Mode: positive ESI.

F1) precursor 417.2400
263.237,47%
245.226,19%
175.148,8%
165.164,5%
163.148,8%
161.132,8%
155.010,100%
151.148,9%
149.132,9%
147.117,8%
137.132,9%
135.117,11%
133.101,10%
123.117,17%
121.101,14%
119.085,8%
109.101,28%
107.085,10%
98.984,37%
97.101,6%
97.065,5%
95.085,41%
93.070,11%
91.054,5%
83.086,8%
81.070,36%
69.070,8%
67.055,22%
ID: Ion formula probably C21H38O6P+. (p = 0.64). It comes off at 377 s.
Structure candidates for C21H37O6P [M+H]+, most likely first: 0.43 CPA(18:2(9Z,12Z)/0:0), CCCCCC=CCC=CCCCCCCCC(=O)OCC1COP(=O)(O)O1 | 0.57 not listed
Peak assignments: 67.055 C5H7+ | 69.070 C5H9+ | 81.070 C6H9+ | 83.086 C6H11+ | 91.054 C7H7+ | 93.070 C7H9+ | 95.085 C7H11+ | 97.065 C6H9O+ | 97.101 C7H13+ | 98.984 H4O4P+ | 107.085 C8H11+ | 109.101 C8H13+ | 119.085 C9H11+ | 137.132 C10H17+ | 149.132 C11H17+ | 151.148 C11H19+ | 155.010 C3H8O5P+ | 163.148 C12H19+ | 165.164 C12H21+ | 175.148 C13H19+ | 245.226 C18H29+ | 263.237 C18H31O+

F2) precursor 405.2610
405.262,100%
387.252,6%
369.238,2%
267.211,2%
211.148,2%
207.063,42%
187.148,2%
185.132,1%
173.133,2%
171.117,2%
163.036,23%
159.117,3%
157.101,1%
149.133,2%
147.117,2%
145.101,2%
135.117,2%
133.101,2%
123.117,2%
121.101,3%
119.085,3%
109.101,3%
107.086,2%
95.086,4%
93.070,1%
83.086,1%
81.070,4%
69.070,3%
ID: Likely formula C22H38O5 ([M+Na]+, ion C22H38NaO5+). (p = 0.84). It comes off at 385 s.
Peak assignments: 69.070 C5H9+ | 81.070 C6H9+ | 95.086 C7H11+ | 107.086 C8H11+ | 109.101 C8H13+ | 119.085 C9H11+ | 163.036 C7H8NaO3+ | 173.133 C13H17+ | 187.148 C14H19+ | 207.063 C9H12NaO4+ | 387.252 C22H36NaO4+ (loss of H2O) | 405.262 C22H38NaO5+ (precursor)

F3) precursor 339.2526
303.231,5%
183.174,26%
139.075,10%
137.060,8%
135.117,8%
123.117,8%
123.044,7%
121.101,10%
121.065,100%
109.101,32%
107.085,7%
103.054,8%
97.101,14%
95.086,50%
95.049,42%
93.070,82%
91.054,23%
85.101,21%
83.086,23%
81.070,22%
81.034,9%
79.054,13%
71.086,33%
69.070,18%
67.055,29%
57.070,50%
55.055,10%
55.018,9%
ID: Tentatively 2-[(2S)-2-hydroxy-4-oxopentadecyl]-2,3-dihydropyran-6-one, CCCCCCCCCCCC(=O)CC(O)CC1CC=CC(=O)O1 or a related isomer (C20H34O4, [M+H]+). (p = 0.65). It comes off at 410 s.
Structure candidates for C20H34O4 [M+H]+, most likely first: 0.65 2-[(2S)-2-hydroxy-4-oxopentadecyl]-2,3-dihydropyran-6-one, CCCCCCCCCCCC(=O)CC(O)CC1CC=CC(=O)O1 | 0.08 2-hydroxy-3-(5-oxohexadecyl)-2H-furan-5-one, CCCCCCCCCCCC(=O)CCCCC1=CC(=O)OC1O | 0.27 not listed
Peak assignments: 55.018 C3H3O+ | 55.055 C4H7+ | 57.070 C4H9+ | 67.055 C5H7+ | 69.070 C5H9+ | 71.086 C5H11+ | 79.054 C6H7+ | 81.034 C5H5O+ | 81.070 C6H9+ | 83.086 C6H11+ | 85.101 C6H13+ | 91.054 C7H7+ | 93.070 C7H9+ | 95.049 C6H7O+ | 95.086 C7H11+ | 97.101 C7H13+ | 103.054 C8H7+ | 107.085 C8H11+ | 109.101 C8H13+ | 121.065 C8H9O+ | 123.044 C7H7O2+ | 137.060 C8H9O2+ | 139.075 C8H11O2+ | 183.174 C12H23O+ | 303.231 C20H31O2+ (loss of 2 H2O)

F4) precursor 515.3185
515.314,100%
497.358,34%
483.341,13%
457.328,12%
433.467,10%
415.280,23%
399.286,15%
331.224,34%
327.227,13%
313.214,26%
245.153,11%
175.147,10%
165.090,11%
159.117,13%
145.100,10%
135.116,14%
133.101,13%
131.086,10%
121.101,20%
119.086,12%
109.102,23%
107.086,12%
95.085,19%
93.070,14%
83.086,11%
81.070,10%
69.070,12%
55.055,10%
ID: Fragments with one fitting formula: 119.086 C9H11+, 109.102 C8H13+, 107.086 C8H11+, 95.085 C7H11+, 93.070 C7H9+, 83.086 C6H11+, 81.070 C6H9+, 69.070 C5H9+, 55.055 C4H7+. Formula: undetermined. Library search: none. It comes off at 398 s.

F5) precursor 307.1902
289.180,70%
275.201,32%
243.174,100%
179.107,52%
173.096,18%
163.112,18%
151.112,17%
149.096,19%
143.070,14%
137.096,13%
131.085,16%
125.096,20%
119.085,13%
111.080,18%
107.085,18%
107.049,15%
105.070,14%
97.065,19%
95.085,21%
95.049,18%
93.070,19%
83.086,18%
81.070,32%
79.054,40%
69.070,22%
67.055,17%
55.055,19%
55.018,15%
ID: A weak lead: FA 18:5;O2, C18H26O4, [M+H]+. (p = 0.51). It comes off at 376 s.
Peak assignments: 55.018 C3H3O+ | 55.055 C4H7+ | 67.055 C5H7+ | 69.070 C5H9+ | 79.054 C6H7+ | 81.070 C6H9+ | 83.086 C6H11+ | 93.070 C7H9+ | 95.049 C6H7O+ | 95.085 C7H11+ | 97.065 C6H9O+ | 105.070 C8H9+ | 107.049 C7H7O+ | 107.085 C8H11+ | 111.080 C7H11O+ | 119.085 C9H11+ | 125.096 C8H13O+ | 137.096 C9H13O+ | 143.070 C7H11O3+ | 149.096 C10H13O+ | 151.112 C10H15O+ | 163.112 C11H15O+ | 173.096 C12H13O+ | 179.107 C11H15O2+ | 243.174 C17H23O+ (loss of CH2O2 + H2O) | 289.180 C18H25O3+ (loss of H2O)

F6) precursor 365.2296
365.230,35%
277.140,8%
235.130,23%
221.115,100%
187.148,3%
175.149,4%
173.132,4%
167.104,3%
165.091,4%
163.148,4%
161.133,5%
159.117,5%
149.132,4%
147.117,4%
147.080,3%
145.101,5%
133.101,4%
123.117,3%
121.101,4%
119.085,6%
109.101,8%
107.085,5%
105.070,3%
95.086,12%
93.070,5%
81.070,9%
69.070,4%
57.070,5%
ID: Likely formula C19H34O5 ([M+Na]+, ion C19H34NaO5+). A better scan would help confirm this. (p = 0.91). It comes off at 401 s.
Peak assignments: 57.070 C4H9+ | 81.070 C6H9+ | 93.070 C7H9+ | 95.086 C7H11+ | 107.085 C8H11+ | 109.101 C8H13+ | 119.085 C9H11+ | 149.132 C11H17+ | 163.148 C12H19+ | 165.091 C10H13O2+ | 173.132 C13H17+ | 221.115 C11H18NaO3+ | 235.130 C12H20NaO3+ | 277.140 C14H22NaO4+ (loss of C5H12O) | 365.230 C19H34NaO5+ (precursor)

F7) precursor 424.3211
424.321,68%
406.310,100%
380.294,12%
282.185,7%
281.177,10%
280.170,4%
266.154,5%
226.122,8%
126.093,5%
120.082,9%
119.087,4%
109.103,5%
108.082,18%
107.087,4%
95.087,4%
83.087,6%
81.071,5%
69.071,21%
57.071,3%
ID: Mass differences fit H2O to 406.310. Formula candidates: C28H42NO2+ (48% of fragment height). The first would be C28H41NO2 as [M+H]+. Under C28H42NO2+: peaks explained: 406.310 C28H40NO+, 380.294 C26H38NO+, 282.185 C19H24NO+, 266.154 C18H20NO+, 226.122 C15H16NO+. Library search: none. It comes off at 400 s.

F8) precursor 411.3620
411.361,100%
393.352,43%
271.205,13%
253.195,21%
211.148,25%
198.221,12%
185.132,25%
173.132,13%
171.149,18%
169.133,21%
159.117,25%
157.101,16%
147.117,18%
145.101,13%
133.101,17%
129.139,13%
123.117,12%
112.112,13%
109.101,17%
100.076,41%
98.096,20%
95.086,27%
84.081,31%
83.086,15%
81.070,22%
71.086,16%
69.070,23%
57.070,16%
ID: Mass differences fit H2O to 393.352. Fragments with one fitting formula: 173.132 C13H17+, 171.149 C9H19N2O+, 169.133 C9H17N2O+, 157.101 C12H13+, 129.139 C7H17N2+, 112.112 C7H14N+, 109.101 C8H13+, 100.076 C5H10NO+, 98.096 C6H12N+, 95.086 C7H11+, 84.081 C5H10N+, 83.086 C6H11+, 81.070 C6H9+, 71.086 C5H11+, 69.070 C5H9+, 57.070 C4H9+. Often a marker: 84.081 (lysine or pipecolate immonium); isomers are possible. Formula: undetermined. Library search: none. It comes off at 369 s.

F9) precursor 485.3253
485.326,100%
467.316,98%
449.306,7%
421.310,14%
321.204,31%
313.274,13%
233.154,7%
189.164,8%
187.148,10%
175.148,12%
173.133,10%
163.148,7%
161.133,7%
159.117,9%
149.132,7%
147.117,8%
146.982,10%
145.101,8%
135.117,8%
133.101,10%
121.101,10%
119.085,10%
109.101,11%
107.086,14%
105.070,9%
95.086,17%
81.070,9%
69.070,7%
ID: Likely formula C30H44O5 ([M+H]+, ion C30H45O5+). (p = 0.90). It comes off at 381 s.
Structure candidates for C30H44O5 [M+H]+, most likely first: 0.07 CC1(C(=O)O)CCC2(C)CCC3(C)C(=CC(=O)C4C5(C)CCC(=O)OC(C)(C)C5CCC43C)C2C1 | 0.04 CC1(C(=O)O)CCC2(C)CCC3(C)C(=CC(=O)C4C5(C)C(O)C6OC6C(C)(C)C5CCC43C)C2C1 | 0.89 not listed
Peak assignments: 69.070 C5H9+ | 81.070 C6H9+ | 95.086 C7H11+ | 105.070 C8H9+ | 107.086 C8H11+ | 109.101 C8H13+ | 119.085 C9H11+ | 149.132 C11H17+ | 163.148 C12H19+ | 173.133 C13H17+ | 175.148 C13H19+ | 187.148 C14H19+ | 189.164 C14H21+ | 233.154 C15H21O2+ | 313.274 C19H37O3+ | 421.310 C29H41O2+ (loss of CH2O2 + H2O) | 449.306 C30H41O3+ (loss of 2 H2O) | 467.316 C30H43O4+ (loss of H2O) | 485.326 C30H45O5+ (precursor)

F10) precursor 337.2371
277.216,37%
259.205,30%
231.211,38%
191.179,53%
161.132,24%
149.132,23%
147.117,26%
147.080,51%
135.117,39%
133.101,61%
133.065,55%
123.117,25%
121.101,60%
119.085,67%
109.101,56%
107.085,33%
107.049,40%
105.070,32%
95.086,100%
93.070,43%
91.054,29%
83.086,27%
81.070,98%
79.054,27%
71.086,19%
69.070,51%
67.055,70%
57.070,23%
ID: Composition C20H33O4+; not identified further. A better scan would help confirm this. (p = 0.96). It comes off at 371 s.
Peak assignments: 57.070 C4H9+ | 67.055 C5H7+ | 69.070 C5H9+ | 71.086 C5H11+ | 79.054 C6H7+ | 81.070 C6H9+ | 83.086 C6H11+ | 91.054 C7H7+ | 93.070 C7H9+ | 95.086 C7H11+ | 105.070 C8H9+ | 107.049 C7H7O+ | 107.085 C8H11+ | 109.101 C8H13+ | 119.085 C9H11+ | 133.065 C9H9O+ | 147.080 C10H11O+ | 149.132 C11H17+ | 191.179 C14H23+ | 231.211 C17H27+ | 259.205 C18H27O+ (loss of C2H6O3) | 277.216 C18H29O2+ (loss of C2H4O2)

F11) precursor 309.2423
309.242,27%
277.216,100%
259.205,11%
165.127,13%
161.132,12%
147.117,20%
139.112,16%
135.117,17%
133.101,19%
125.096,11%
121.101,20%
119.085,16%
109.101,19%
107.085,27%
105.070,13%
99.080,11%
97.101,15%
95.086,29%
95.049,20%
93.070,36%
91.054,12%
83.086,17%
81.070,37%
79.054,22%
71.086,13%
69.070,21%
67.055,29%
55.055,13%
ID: A weak lead: FA 18:3;O methyl ester, C19H32O3, [M+H]+. (p = 0.63). It comes off at 401 s.
Peak assignments: 55.055 C4H7+ | 67.055 C5H7+ | 69.070 C5H9+ | 71.086 C5H11+ | 79.054 C6H7+ | 81.070 C6H9+ | 83.086 C6H11+ | 91.054 C7H7+ | 93.070 C7H9+ | 95.049 C6H7O+ | 95.086 C7H11+ | 97.101 C7H13+ | 99.080 C6H11O+ | 105.070 C8H9+ | 107.085 C8H11+ | 109.101 C8H13+ | 119.085 C9H11+ | 125.096 C8H13O+ | 139.112 C9H15O+ | 165.127 C11H17O+ | 259.205 C18H27O+ (loss of CH6O2) | 277.216 C18H29O2+ (loss of CH4O) | 309.242 C19H33O3+ (precursor)

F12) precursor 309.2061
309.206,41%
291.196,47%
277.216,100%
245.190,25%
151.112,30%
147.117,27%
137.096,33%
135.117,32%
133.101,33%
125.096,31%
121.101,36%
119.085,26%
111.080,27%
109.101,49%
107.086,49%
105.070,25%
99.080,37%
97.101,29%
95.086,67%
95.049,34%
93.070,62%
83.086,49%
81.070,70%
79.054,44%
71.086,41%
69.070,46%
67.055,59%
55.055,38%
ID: Composition C18H29O4+; not identified further. (p = 1.00). It comes off at 385 s.
Peak assignments: 55.055 C4H7+ | 67.055 C5H7+ | 69.070 C5H9+ | 71.086 C5H11+ | 79.054 C6H7+ | 81.070 C6H9+ | 83.086 C6H11+ | 93.070 C7H9+ | 95.049 C6H7O+ | 95.086 C7H11+ | 97.101 C7H13+ | 99.080 C6H11O+ | 105.070 C8H9+ | 107.086 C8H11+ | 109.101 C8H13+ | 111.080 C7H11O+ | 119.085 C9H11+ | 125.096 C8H13O+ | 137.096 C9H13O+ | 151.112 C10H15O+ | 245.190 C17H25O+ (loss of CH2O2 + H2O) | 291.196 C18H27O3+ (loss of H2O) | 309.206 C18H29O4+ (precursor)

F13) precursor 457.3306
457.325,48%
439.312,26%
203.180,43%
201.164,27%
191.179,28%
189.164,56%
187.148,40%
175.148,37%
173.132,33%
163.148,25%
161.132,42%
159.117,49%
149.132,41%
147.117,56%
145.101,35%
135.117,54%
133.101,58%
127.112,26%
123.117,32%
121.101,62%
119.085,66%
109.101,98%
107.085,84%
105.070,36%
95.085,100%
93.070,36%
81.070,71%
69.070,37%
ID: Composition C29H45O4+; not identified further. A better scan would help confirm this. (p = 0.97). It comes off at 370 s.
Peak assignments: 69.070 C5H9+ | 81.070 C6H9+ | 93.070 C7H9+ | 95.085 C7H11+ | 105.070 C8H9+ | 107.085 C8H11+ | 109.101 C8H13+ | 119.085 C9H11+ | 127.112 C8H15O+ | 149.132 C11H17+ | 163.148 C12H19+ | 173.132 C13H17+ | 175.148 C13H19+ | 187.148 C14H19+ | 189.164 C14H21+ | 191.179 C14H23+ | 201.164 C15H21+ | 203.180 C15H23+

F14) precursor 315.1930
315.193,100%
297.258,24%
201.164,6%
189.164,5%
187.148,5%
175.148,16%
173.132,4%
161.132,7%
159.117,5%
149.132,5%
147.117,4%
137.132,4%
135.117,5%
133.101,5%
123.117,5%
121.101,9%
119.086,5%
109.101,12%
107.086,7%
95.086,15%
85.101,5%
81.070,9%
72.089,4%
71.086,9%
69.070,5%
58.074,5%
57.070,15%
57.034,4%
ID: Ion formula probably C18H28NaO3+. Another ion of the same compound would help confirm this. (p = 0.88). It comes off at 371 s.
Peak assignments: 57.034 C3H5O+ | 57.070 C4H9+ | 69.070 C5H9+ | 71.086 C5H11+ | 81.070 C6H9+ | 85.101 C6H13+ | 95.086 C7H11+ | 107.086 C8H11+ | 109.101 C8H13+ | 119.086 C9H11+ | 137.132 C10H17+ | 149.132 C11H17+ | 173.132 C13H17+ | 175.148 C13H19+ | 187.148 C14H19+ | 189.164 C14H21+ | 201.164 C15H21+ | 315.193 C18H28NaO3+ (precursor)

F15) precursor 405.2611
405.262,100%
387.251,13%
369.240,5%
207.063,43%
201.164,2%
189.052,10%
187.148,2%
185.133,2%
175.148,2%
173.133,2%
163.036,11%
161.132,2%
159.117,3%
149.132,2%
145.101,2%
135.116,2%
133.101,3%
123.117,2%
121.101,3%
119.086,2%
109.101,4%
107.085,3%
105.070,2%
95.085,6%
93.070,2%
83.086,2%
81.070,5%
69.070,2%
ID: Likely formula C22H38O5 ([M+Na]+, ion C22H38NaO5+). (p = 0.84). It comes off at 409 s.
Peak assignments: 69.070 C5H9+ | 81.070 C6H9+ | 93.070 C7H9+ | 95.085 C7H11+ | 107.085 C8H11+ | 109.101 C8H13+ | 119.086 C9H11+ | 149.132 C11H17+ | 163.036 C7H8NaO3+ | 185.133 C14H17+ | 187.148 C14H19+ | 189.052 C9H10NaO3+ | 201.164 C15H21+ | 207.063 C9H12NaO4+ | 387.251 C22H36NaO4+ (loss of H2O) | 405.262 C22H38NaO5+ (precursor)

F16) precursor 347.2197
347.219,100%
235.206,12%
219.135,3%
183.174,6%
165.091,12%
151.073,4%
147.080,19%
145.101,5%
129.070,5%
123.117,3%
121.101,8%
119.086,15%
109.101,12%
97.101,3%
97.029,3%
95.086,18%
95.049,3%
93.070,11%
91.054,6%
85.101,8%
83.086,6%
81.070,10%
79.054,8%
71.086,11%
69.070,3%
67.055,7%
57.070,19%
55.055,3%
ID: Ion formula probably C19H32NaO4+. (p = 0.54). It comes off at 407 s.
Peak assignments: 55.055 C4H7+ | 57.070 C4H9+ | 67.055 C5H7+ | 69.070 C5H9+ | 71.086 C5H11+ | 79.054 C6H7+ | 81.070 C6H9+ | 83.086 C6H11+ | 85.101 C6H13+ | 91.054 C7H7+ | 93.070 C7H9+ | 95.049 C6H7O+ | 95.086 C7H11+ | 97.029 C5H5O2+ | 97.101 C7H13+ | 109.101 C8H13+ | 119.086 C9H11+ | 129.070 C10H9+ | 147.080 C10H11O+ | 151.073 C7H12NaO2+ | 165.091 C10H13O2+ | 183.174 C12H23O+ | 219.135 C12H20NaO2+ | 235.206 C16H27O+ | 347.219 C19H32NaO4+ (precursor)

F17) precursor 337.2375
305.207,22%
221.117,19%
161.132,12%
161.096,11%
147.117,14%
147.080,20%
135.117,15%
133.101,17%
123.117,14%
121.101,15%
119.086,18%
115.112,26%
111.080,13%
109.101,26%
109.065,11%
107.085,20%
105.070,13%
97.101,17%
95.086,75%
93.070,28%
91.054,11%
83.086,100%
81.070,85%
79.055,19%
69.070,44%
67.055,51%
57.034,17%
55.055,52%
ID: Composition C20H33O4+; not identified further. A better scan would help confirm this. (p = 0.94). It comes off at 394 s.
Peak assignments: 55.055 C4H7+ | 57.034 C3H5O+ | 67.055 C5H7+ | 69.070 C5H9+ | 79.055 C6H7+ | 81.070 C6H9+ | 83.086 C6H11+ | 91.054 C7H7+ | 93.070 C7H9+ | 95.086 C7H11+ | 97.101 C7H13+ | 105.070 C8H9+ | 107.085 C8H11+ | 109.065 C7H9O+ | 109.101 C8H13+ | 111.080 C7H11O+ | 115.112 C7H15O+ | 119.086 C9H11+ | 147.080 C10H11O+ | 161.096 C11H13O+ | 221.117 C13H17O3+

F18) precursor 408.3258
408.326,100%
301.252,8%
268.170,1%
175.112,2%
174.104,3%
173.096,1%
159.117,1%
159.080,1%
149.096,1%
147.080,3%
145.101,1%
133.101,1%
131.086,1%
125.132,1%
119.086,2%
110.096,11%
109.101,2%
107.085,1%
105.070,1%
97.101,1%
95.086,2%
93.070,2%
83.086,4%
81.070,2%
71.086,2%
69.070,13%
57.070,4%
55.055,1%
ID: Ion formula probably C28H42NO+. (p = 0.59). It comes off at 397 s.
Peak assignments: 55.055 C4H7+ | 57.070 C4H9+ | 69.070 C5H9+ | 71.086 C5H11+ | 81.070 C6H9+ | 83.086 C6H11+ | 93.070 C7H9+ | 95.086 C7H11+ | 97.101 C7H13+ | 105.070 C8H9+ | 107.085 C8H11+ | 109.101 C8H13+ | 110.096 C7H12N+ | 119.086 C9H11+ | 125.132 C9H17+ | 147.080 C10H11O+ | 149.096 C10H13O+ | 159.080 C11H11O+ | 173.096 C12H13O+ | 174.104 C12H14O+• | 175.112 C12H15O+ | 268.170 C18H22NO+ | 301.252 C21H33O+ | 408.326 C28H42NO+ (precursor)

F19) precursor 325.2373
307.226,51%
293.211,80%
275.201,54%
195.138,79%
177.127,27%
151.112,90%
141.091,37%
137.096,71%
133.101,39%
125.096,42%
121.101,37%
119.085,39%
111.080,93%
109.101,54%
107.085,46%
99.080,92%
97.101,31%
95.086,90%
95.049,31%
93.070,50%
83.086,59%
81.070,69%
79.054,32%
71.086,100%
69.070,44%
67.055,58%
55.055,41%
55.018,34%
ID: A weak lead: FA 18:3;O2 methyl ester, C19H32O4, [M+H]+. (p = 0.51). It comes off at 407 s.
Peak assignments: 55.018 C3H3O+ | 55.055 C4H7+ | 67.055 C5H7+ | 69.070 C5H9+ | 71.086 C5H11+ | 79.054 C6H7+ | 81.070 C6H9+ | 83.086 C6H11+ | 93.070 C7H9+ | 95.049 C6H7O+ | 95.086 C7H11+ | 97.101 C7H13+ | 99.080 C6H11O+ | 107.085 C8H11+ | 109.101 C8H13+ | 111.080 C7H11O+ | 119.085 C9H11+ | 125.096 C8H13O+ | 137.096 C9H13O+ | 141.091 C8H13O2+ | 151.112 C10H15O+ | 177.127 C12H17O+ | 195.138 C12H19O2+ | 275.201 C18H27O2+ (loss of CH6O2) | 293.211 C18H29O3+ (loss of CH4O) | 307.226 C19H31O3+ (loss of H2O)

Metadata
Source given for the study: environmental samples
MS platform: Q Exactive
Sample: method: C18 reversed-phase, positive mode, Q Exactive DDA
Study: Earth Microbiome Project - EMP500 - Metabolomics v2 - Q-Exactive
